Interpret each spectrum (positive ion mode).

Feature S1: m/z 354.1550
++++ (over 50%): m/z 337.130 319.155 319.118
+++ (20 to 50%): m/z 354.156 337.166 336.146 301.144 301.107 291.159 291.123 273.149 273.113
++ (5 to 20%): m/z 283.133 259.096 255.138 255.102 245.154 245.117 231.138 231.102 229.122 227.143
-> Ion formula C17H24NO7+; adduct and structure open. It comes off at 0.9 min.

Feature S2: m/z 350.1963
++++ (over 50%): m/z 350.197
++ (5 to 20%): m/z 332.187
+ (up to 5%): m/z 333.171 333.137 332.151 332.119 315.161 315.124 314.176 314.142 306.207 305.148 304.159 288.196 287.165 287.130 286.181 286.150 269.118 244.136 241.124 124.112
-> Ion formula probably C19H28NO5+. It comes off at 0.9 min.

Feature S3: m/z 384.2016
++++ (over 50%): m/z 367.139 349.165 [C19H25O6+ loss of H2O + NH3] 349.128 331.154 [C19H23O5+ loss of 2 H2O + NH3]
+++ (20 to 50%): m/z 367.177 331.118 321.170 [C18H25O5+ loss of CH5NO2] 321.133 [C17H21O6+ loss of C2H9NO] 313.144 [C19H21O4+ loss of H9NO3] 303.159 [C18H23O4+ loss of CH7NO3] 303.123 [C17H19O5+ loss of C2H11NO2] 285.148 [C18H21O3+ loss of CH9NO4] 285.112 [C17H17O4+ loss of C2H13NO3]
++ (5 to 20%): m/z 289.143 [C17H21O4+ loss of C2H9NO3] 289.107 [C16H17O5+ loss of C3H13NO2] 275.128 [C16H19O4+] 259.134 257.154 [C17H21O2+] 257.117 [C16H17O3+] 243.138 [C16H19O2+] 229.122 215.107
-> Ion C19H30NO7+, likely [M+NH4]+ of C19H26O7; structure open. Estimated probability 0.99. It comes off at 1.0 min.

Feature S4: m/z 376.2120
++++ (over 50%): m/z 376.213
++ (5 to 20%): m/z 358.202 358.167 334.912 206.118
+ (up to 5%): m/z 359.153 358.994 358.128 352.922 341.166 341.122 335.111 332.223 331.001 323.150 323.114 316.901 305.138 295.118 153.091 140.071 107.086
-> Ion formula probably C21H30NO5+. It comes off at 1.0 min.

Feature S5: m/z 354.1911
++++ (over 50%): m/z 354.191 [precursor] 337.129 319.155 [C18H23O5+ loss of H2O + NH3] 319.118
+++ (20 to 50%): m/z 337.165 [C18H25O6+ loss of NH3] 335.945 301.144 [C18H21O4+ loss of 2 H2O + NH3] 291.159 [C17H23O4+ loss of CH5NO2] 291.123 [C16H19O5+ loss of C2H9NO] 273.149 [C17H21O3+ loss of CH7NO3] 273.113 [C16H17O4+ loss of C2H11NO2]
++ (5 to 20%): m/z 336.144 317.934 312.947 301.107 295.918 294.916 259.133 [C16H19O3+ loss of C2H9NO3] 255.138 [C17H19O2+ loss of CH9NO4] 245.154 [C16H21O2+] 229.122 [C15H17O2+] 102.055
-> Ion C18H28NO6+, likely [M+NH4]+ of C18H24O6; structure open. Estimated probability 0.95. It comes off at 1.0 min.

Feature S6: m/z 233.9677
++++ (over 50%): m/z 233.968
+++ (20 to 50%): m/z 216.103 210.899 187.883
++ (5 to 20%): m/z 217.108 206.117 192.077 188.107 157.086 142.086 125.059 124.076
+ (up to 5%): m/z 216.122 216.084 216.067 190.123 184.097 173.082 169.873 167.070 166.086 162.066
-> No confident match or formula. It comes off at 1.0 min.

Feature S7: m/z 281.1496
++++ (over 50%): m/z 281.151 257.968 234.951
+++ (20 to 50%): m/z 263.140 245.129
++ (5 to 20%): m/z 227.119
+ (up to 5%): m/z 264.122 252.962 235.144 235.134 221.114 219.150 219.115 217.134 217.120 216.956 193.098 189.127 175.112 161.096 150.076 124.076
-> Ion formula probably C14H21N2O4+. Another ion of the same compound would help confirm this. It comes off at 1.1 min.

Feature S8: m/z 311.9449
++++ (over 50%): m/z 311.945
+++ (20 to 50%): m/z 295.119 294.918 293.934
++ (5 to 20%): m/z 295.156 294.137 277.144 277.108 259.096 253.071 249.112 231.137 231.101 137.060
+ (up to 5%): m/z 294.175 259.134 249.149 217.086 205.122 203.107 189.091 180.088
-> Losses from the precursor: NH3 to 294.918, H2O to 293.934. It comes off at 1.1 min.

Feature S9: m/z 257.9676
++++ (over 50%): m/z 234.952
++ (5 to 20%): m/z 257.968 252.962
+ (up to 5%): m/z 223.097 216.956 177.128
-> Likely inorganic or metal-containing ion. Estimated probability 0.65. It comes off at 1.1 min.

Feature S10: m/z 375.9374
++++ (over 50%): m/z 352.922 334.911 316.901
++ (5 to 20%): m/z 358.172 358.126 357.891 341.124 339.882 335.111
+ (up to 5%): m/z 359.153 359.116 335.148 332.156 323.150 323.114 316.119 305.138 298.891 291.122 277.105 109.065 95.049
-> Likely inorganic or metal-containing ion. Estimated probability 0.80. It comes off at 1.1 min.

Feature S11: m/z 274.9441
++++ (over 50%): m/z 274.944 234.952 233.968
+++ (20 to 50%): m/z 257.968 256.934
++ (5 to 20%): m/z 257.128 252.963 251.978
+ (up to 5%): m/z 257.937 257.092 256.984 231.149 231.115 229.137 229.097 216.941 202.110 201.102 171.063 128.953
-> Likely inorganic or metal-containing ion. Estimated probability 0.80. It comes off at 1.1 min.

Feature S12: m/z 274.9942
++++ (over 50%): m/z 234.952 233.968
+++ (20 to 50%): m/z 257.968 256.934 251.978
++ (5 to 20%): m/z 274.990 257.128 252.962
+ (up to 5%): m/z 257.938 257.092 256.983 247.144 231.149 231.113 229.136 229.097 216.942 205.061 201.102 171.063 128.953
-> Likely inorganic or metal-containing ion. Estimated probability 0.80. It comes off at 1.2 min.

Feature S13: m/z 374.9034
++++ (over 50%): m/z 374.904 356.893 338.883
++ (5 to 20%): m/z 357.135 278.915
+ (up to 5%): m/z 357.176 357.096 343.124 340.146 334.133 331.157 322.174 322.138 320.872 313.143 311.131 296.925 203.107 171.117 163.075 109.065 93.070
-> Likely inorganic or metal-containing ion. Estimated probability 0.80. It comes off at 1.2 min.

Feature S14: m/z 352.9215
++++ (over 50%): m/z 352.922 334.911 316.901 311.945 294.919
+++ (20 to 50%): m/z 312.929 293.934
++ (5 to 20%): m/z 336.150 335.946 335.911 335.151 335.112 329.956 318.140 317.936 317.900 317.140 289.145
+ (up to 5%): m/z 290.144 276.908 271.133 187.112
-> Likely inorganic or metal-containing ion. Estimated probability 0.80. It comes off at 1.2 min.

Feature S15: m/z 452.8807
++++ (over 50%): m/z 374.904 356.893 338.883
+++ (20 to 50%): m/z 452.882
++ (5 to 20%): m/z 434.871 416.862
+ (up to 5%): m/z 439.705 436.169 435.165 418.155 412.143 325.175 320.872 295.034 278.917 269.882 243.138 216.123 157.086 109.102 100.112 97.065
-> Likely inorganic or metal-containing ion. Estimated probability 0.80. It comes off at 1.2 min.

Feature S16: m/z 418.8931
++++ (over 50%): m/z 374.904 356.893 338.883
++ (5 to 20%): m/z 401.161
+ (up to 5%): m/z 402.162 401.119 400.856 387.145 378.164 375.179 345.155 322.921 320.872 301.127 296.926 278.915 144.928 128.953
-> Likely inorganic or metal-containing ion. Estimated probability 0.80. It comes off at 1.3 min.

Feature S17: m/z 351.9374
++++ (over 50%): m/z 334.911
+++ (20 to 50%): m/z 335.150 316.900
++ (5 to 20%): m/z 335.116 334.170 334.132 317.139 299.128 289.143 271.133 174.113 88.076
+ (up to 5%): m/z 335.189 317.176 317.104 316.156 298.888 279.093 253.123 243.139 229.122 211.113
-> Losses from the precursor: NH3 to 334.911, H2O + NH3 to 316.900. By mass alone: 88.076 C4H10NO+. It comes off at 1.3 min.

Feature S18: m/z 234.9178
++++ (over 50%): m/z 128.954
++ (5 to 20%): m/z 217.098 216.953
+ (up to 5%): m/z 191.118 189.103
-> Likely inorganic or metal-containing ion. Estimated probability 0.80. It comes off at 1.3 min.

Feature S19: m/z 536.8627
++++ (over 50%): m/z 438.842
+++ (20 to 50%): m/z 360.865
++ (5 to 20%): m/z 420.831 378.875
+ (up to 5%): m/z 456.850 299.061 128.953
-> Likely inorganic or metal-containing ion. Estimated probability 0.80. It comes off at 1.3 min.

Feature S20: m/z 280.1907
++++ (over 50%): m/z 280.191 [precursor]
++ (5 to 20%): m/z 220.061 138.128 [C9H16N+]
+ (up to 5%): m/z 262.947 262.180 [C16H24NO2+ loss of H2O] 262.144 262.105 248.091 244.936 239.060 234.149 [C14H20NO2+ loss of C2H6O] 234.112 222.148 222.113 [C12H16NO3+ loss of C4H10] 220.133 [C13H18NO2+ loss of C3H8O] 219.057 216.102 212.092 202.086 176.107 164.144 [C11H18N+] 158.096
-> Ion C16H26NO3+, likely [M+H]+ of C16H25NO3; structure open. Estimated probability 0.78. It comes off at 1.3 min.

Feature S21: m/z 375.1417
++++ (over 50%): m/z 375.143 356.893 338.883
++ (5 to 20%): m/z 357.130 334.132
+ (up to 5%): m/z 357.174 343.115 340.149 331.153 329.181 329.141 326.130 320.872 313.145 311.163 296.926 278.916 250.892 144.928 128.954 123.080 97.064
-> Ion formula probably C18H24NaO7+. Another ion of the same compound would help confirm this. It comes off at 1.4 min.

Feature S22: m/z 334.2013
++++ (over 50%): m/z 334.202 [precursor]
++ (5 to 20%): m/z 316.191 [C19H26NO3+ loss of H2O]
+ (up to 5%): m/z 317.143 317.107 316.157 316.125 302.122 293.139 293.101 290.214 288.197 288.163 182.118 [C10H16NO2+] 124.112 [C8H14N+] 107.086 [C8H11+]
-> Ion C19H28NO4+, likely [M+H]+ of C19H27NO4; structure open. Estimated probability 0.83. It comes off at 1.4 min.

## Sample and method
Source given for the study: environmental samples
Mass spectrometer: Q Exactive
Study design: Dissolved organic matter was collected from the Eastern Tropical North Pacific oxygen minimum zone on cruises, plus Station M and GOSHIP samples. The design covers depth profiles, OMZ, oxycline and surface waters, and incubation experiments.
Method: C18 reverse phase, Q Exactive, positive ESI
Extract: solid phase extraction (PPL), methanol
Material: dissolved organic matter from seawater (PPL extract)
Data set: Lab ETNP 2017 and 2018
Accession: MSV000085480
